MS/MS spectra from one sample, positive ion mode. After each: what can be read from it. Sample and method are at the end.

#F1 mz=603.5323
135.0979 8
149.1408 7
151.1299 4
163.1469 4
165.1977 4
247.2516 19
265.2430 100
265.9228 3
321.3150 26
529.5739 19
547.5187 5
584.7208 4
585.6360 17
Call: Ion formula C39H71O4+; adduct and structure open. This scan alone may not settle the call. Much of the strong signal is not assigned to this ion. RT = 3420 s

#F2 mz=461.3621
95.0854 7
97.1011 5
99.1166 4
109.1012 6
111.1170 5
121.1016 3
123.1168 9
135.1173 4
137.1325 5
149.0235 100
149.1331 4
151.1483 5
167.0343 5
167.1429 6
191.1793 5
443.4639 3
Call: C29H49O4+; most likely C29H48O4 as [M+H]+. No structure assigned. Likely class: Benzene and substituted derivatives. (p = 0.87). RT = 3437 s.
Assigned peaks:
- m/z 191.1793 C14H23+
- m/z 167.1429 C11H19O+
- m/z 167.0343 C8H7O4+
- m/z 151.1483 C11H19+
- m/z 149.0235 C8H5O3+
- m/z 137.1325 C10H17+
- m/z 123.1168 C9H15+
- m/z 111.1170 C8H15+
- m/z 109.1012 C8H13+
- m/z 97.1011 C7H13+
- m/z 95.0854 C7H11+
Possible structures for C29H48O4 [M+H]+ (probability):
- 1-O-decyl 2-O-undecyl benzene-1,2-dicarboxylate, CCCCCCCCCCCOC(=O)c1ccccc1C(=O)OCCCCCCCCCC: 0.19
- 2-henicosoxycarbonylbenzoic acid, CCCCCCCCCCCCCCCCCCCCCOC(=O)c1ccccc1C(=O)O: 0.07
- 1-O-decyl 2-O-(9-methyldecyl) benzene-1,2-dicarboxylate, CCCCCCCCCCOC(=O)c1ccccc1C(=O)OCCCCCCCCC(C)C: 0.03
- none of these: 0.71

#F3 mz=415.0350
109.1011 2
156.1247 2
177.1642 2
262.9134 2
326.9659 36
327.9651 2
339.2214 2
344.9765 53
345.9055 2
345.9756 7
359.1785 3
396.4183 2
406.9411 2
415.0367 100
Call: Likely inorganic or metal-containing ion. (p = 0.80). RT = 3366 s

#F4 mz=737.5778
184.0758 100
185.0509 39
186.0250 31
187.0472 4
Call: Ion formula probably C39H82N2O8P+. Likely class: Glycerophospholipids. (p = 0.81). RT = 3323 s.
Assigned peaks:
- m/z 187.0472 C3H12N2O5P+
- m/z 184.0758 C12H10NO+

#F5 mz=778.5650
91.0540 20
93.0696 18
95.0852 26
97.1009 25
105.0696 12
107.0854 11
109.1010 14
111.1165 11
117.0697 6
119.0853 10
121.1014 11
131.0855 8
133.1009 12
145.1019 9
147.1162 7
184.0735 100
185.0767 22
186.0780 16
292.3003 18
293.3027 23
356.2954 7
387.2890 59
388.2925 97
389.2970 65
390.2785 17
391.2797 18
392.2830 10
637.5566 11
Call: Low-mass fragments fit 147.1162 C11H15+, 145.1019 C11H13+, 133.1009 C10H13+, 131.0855 C10H11+, 121.1014 C9H13+, 119.0853 C9H11+, 117.0697 C9H9+, 111.1165 C8H15+, 109.1010 C8H13+, 107.0854 C8H11+, 105.0696 C8H9+, 97.1009 C7H13+, 95.0852 C7H11+, 93.0696 C7H9+, 91.0540 C7H7+. Commonly read as 91.0540 (benzyl or tropylium), though other structures fit. Formula: undetermined. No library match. RT = 3398 s

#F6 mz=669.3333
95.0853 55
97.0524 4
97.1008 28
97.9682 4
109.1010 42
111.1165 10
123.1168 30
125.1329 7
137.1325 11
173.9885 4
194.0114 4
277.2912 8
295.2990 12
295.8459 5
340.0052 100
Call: Low-mass fragments fit 137.1325 C10H17+, 125.1329 C9H17+, 123.1168 C9H15+, 111.1165 C8H15+, 109.1010 C8H13+, 97.1008 C7H13+, 95.0853 C7H11+. Formula: undetermined. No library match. RT = 3399 s

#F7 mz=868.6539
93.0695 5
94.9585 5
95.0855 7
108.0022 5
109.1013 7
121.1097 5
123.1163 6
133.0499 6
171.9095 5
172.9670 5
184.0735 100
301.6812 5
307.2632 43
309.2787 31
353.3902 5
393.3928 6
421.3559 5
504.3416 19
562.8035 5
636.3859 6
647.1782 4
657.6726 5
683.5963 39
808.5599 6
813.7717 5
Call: Low-mass fragments fit 123.1163 C9H15+, 109.1013 C8H13+, 95.0855 C7H11+, 93.0695 C7H9+. Formula: undetermined. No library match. RT = 3382 s

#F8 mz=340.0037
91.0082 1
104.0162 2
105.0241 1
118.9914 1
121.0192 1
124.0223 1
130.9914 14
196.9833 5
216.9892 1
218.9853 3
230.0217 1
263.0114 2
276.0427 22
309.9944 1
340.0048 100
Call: Tentative formulas, best first: C12H10N3O5S2+ 0.08. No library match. RT = 3415 s

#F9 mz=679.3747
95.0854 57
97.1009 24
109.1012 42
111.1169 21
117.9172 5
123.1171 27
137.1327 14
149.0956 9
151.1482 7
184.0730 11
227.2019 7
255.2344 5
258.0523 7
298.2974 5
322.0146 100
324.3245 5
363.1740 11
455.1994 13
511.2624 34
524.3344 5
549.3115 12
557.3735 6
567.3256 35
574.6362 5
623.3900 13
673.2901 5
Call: Low-mass fragments fit 151.1482 C11H19+, 137.1327 C10H17+, 123.1171 C9H15+, 111.1169 C8H15+, 109.1012 C8H13+, 97.1009 C7H13+, 95.0854 C7H11+. Formula: undetermined. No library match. RT = 3331 s

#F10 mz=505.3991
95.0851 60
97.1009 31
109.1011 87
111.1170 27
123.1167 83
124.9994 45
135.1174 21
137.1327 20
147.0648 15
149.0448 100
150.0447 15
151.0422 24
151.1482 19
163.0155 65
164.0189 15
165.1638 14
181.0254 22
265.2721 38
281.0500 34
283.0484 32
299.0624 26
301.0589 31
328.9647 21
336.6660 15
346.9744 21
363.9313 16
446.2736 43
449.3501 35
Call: Low-mass fragments fit 165.1638 C12H21+, 151.1482 C11H19+, 137.1327 C10H17+, 135.1174 C10H15+, 123.1167 C9H15+, 111.1170 C8H15+, 109.1011 C8H13+, 97.1009 C7H13+, 95.0851 C7H11+. Formula: undetermined. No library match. RT = 3390 s

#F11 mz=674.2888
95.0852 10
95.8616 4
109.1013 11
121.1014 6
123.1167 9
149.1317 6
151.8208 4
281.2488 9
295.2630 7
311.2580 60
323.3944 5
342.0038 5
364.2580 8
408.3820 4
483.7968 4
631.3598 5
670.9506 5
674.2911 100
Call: Low-mass fragments fit 149.1317 C11H17+, 123.1167 C9H15+, 121.1014 C9H13+, 109.1013 C8H13+, 95.0852 C7H11+. Formula: undetermined. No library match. RT = 3407 s

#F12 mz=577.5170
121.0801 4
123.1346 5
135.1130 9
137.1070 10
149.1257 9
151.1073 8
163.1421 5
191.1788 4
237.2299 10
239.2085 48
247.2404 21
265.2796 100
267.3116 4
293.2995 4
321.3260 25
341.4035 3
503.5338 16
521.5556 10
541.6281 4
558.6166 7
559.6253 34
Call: Ion formula C37H69O4+; adduct and structure open. This scan alone may not settle the call. Much of the strong signal is not assigned to this ion. RT = 3395 s

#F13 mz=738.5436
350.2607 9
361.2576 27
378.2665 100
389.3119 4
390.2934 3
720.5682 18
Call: Ion formula C42H77NO7P+; adduct and structure open. Likely class: Glycerophospholipids. This scan alone may not settle the call. (p = 0.97). RT = 3392 s

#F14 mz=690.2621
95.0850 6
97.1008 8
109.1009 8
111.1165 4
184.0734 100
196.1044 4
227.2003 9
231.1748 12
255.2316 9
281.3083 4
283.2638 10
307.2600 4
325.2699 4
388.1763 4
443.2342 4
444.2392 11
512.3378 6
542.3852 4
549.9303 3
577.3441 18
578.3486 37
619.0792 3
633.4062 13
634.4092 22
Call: Low-mass fragments fit 109.1009 C8H13+, 97.1008 C7H13+, 95.0850 C7H11+. Formula: undetermined. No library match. RT = 3427 s

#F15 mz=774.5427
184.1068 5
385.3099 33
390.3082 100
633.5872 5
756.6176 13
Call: Ion formula C45H77NO7P+; adduct and structure open. This scan alone may not settle the call. RT = 3328 s

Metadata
Sample origin: Homo sapiens
Acquired on: LTQ Orbitrap Velos
Extract: MPLEx chloroform phase (lipids)
Treatment: mock infection
Method: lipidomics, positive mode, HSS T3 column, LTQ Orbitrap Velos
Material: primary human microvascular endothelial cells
Time: 48 h
Title: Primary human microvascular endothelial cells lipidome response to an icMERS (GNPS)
